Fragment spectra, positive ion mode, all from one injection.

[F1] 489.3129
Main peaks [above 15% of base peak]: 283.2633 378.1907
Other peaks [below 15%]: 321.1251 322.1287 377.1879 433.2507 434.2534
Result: Ion formula probably C29H46O4P+. This scan alone may not settle the call. Retention time: 34.6 min.

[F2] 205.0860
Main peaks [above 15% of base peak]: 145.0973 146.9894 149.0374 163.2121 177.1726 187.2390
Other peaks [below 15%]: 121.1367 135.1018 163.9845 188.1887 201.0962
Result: No confident formula. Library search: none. Retention time: 34.7 min.

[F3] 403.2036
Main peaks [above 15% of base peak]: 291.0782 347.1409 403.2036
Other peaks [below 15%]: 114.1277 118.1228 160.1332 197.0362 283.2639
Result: Ion formula probably C23H32O4P+. Estimated probability 0.60. Retention time: 34.8 min.
Assigned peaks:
403.2036 C23H32O4P+ (precursor)
347.1409 C19H24O4P+
291.0782 C15H16O4P+
197.0362 C9H10O3P+
Chance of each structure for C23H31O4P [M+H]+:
Cc1cc2c(c(C(C)(C)C)c1)OP(=O)(O)Oc1c(cc(C)cc1C(C)(C)C)C2: 0.29
other: 0.71

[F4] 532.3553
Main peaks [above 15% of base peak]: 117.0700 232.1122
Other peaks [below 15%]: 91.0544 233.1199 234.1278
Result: Low-mass fragments fit 117.0700 C9H9+, 91.0544 C7H7+. Tentative formulas, best first: C38H46NO+, score 0.10. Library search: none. Retention time: 34.8 min.

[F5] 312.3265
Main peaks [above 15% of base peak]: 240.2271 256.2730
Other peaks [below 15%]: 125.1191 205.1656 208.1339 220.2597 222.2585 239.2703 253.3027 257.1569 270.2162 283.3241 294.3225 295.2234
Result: Composition C20H42NO+; not identified further. This scan alone may not settle the call. Some main peaks are unassigned, so the spectrum may be mixed. Retention time: 34.9 min.

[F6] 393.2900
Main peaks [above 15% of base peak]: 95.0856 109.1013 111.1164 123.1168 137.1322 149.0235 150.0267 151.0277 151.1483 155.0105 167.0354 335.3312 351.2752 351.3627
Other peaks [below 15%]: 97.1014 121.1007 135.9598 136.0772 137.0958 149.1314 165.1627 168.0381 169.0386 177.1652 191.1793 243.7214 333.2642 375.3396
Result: Low-mass fragments fit 151.1483 C11H19+, 137.1322 C10H17+, 123.1168 C9H15+, 121.1007 C9H13+, 111.1164 C8H15+, 109.1013 C8H13+, 97.1014 C7H13+, 95.0856 C7H11+. No confident formula. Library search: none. Retention time: 35.1 min.

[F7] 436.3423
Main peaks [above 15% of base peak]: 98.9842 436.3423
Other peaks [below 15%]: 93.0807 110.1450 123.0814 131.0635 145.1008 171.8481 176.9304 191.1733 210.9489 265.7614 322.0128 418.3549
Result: Ion formula probably C26H46NO4+. This scan alone may not settle the call. Retention time: 35.1 min.

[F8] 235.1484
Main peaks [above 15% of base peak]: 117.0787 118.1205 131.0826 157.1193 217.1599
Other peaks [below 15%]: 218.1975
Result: Composition C18H19+; not identified further. This scan alone may not settle the call. Some main peaks are unassigned, so the spectrum may be mixed. Retention time: 35.2 min.

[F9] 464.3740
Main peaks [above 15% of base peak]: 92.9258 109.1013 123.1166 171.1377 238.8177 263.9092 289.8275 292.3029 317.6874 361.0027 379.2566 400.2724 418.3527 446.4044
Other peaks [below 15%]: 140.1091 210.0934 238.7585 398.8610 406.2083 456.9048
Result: Ion formula probably C28H50NO4+. Retention time: 35.6 min.

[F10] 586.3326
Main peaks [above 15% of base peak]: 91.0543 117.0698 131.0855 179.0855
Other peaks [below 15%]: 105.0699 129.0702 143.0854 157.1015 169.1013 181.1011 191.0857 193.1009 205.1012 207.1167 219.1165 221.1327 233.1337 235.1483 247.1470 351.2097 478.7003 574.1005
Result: Low-mass fragments fit 157.1015 C12H13+, 143.0854 C11H11+, 131.0855 C10H11+, 129.0702 C10H9+, 117.0698 C9H9+, 105.0699 C8H9+, 91.0543 C7H7+. Often a marker: 91.0543 (benzyl or tropylium); isomers are possible. Tentative formulas, best first: C40H44NO3+, score 0.14. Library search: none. Retention time: 35.7 min.

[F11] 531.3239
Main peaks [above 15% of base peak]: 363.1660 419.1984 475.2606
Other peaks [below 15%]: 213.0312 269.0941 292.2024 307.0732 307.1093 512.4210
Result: Ion formula probably C31H48O5P+. Estimated probability 0.62. Retention time: 35.8 min.
Assigned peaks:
475.2606 C27H40O5P+
419.1984 C23H32O5P+
307.1093 C16H20O4P+
213.0312 C9H10O4P+

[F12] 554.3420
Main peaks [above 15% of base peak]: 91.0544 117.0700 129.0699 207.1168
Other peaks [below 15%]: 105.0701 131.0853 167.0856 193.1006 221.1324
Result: Low-mass fragments fit 129.0699 C10H9+, 117.0700 C9H9+, 91.0544 C7H7+. Often a marker: 91.0544 (benzyl or tropylium); isomers are possible. Tentative formulas, best first: C40H44NO+, score 0.44; C26H53NO9P+, score 0.10. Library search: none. Retention time: 35.9 min.

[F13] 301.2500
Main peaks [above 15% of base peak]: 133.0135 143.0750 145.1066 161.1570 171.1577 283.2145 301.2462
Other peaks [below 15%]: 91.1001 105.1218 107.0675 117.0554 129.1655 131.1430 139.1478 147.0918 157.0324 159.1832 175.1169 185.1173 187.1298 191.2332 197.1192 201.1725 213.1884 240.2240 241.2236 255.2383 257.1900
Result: Low-mass fragments fit 131.1430 C8H19O+, 117.0554 C5H9O3+. No confident formula. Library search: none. Retention time: 35.9 min.

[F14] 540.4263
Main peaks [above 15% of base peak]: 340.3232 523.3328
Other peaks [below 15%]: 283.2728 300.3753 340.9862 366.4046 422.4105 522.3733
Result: Ion formula probably C31H58NO6+. Estimated probability 0.74. Retention time: 36.0 min.
Assigned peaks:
340.3232 C21H42NO2+

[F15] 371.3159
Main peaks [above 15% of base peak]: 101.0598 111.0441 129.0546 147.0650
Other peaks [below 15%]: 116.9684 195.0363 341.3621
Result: [M+H]+ of C22H42O4, probably Di(2-ethylhexyl) adipate, CCCCC(CC)COC(=O)CCCCC(=O)OCC(CC)CCCC. Class: Fatty Acyls. Estimated probability 0.72. Retention time: 36.0 min.
Assigned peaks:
147.0650 C6H11O4+
129.0546 C6H9O3+
111.0441 C6H7O2+
101.0598 C5H9O2+
Chance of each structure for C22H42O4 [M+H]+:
Di(2-ethylhexyl) adipate, CCCCC(CC)COC(=O)CCCCC(=O)OCC(CC)CCCC: 0.72
Dioctyl adipate, CCCCCCCCOC(=O)CCCCC(=O)OCCCCCCCC: 0.05
other: 0.23

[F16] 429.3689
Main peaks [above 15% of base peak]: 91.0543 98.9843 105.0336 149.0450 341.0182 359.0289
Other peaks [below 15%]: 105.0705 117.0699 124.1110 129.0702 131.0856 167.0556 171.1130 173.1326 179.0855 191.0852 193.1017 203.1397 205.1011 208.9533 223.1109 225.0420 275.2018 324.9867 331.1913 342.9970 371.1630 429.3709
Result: Likely siloxane background ion. Estimated probability 0.95. Retention time: 36.1 min.

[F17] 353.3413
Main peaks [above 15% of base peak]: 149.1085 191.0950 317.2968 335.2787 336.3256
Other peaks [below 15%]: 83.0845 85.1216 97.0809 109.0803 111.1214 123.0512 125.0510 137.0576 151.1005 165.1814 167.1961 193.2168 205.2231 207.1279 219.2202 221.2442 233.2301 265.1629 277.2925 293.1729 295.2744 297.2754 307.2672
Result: Composition C23H45O2+; not identified further. This scan alone may not settle the call. Some main peaks are unassigned, so the spectrum may be mixed. Retention time: 36.1 min.

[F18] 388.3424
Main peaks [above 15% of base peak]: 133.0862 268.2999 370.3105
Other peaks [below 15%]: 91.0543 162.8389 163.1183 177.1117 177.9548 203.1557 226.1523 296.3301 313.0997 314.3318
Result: Ion formula probably C22H46NO4+. Estimated probability 0.71. Retention time: 36.1 min.
Assigned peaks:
296.3301 C20H42N+
268.2999 C18H38N+
91.0543 C7H7+

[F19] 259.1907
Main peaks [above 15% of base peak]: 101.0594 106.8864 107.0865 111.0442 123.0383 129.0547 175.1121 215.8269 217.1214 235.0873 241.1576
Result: [M+H]+ of C14H26O4; best candidate, uncertain: dibutyladipate, CCCCOC(=O)CCCCC(=O)OCCCC. Estimated probability 0.61. Retention time: 36.2 min.
Assigned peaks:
175.1121 C12H15O+
129.0547 C6H9O3+
111.0442 C6H7O2+
107.0865 C8H11+
101.0594 C5H9O2+
Chance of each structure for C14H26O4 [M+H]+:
dibutyladipate, CCCCOC(=O)CCCCC(=O)OCCCC: 0.61
Diisobutyl adipate, CC(C)COC(=O)CCCCC(=O)OCC(C)C: 0.08
1-O-butyl 6-O-(2-methylpropyl) hexanedioate, CCCCOC(=O)CCCCC(=O)OCC(C)C: 0.06
6-O-pentyl 1-O-propyl hexanedioate, CCCCCOC(=O)CCCCC(=O)OCCC: 0.03
6-octoxy-6-oxohexanoic acid, CCCCCCCCOC(=O)CCCCC(=O)O: 0.03
other: 0.19

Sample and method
Organism or sample type: Homo sapiens
Acquired on: LTQ Orbitrap Velos
This injection: treatment: icMERS-CoV infection; extract: MPLEx chloroform/methanol, lipid phase; time: 36 h; method: lipidomics, positive mode, LC-MS/MS, LTQ Orbitrap Velos; material: primary human airway epithelial cells
Data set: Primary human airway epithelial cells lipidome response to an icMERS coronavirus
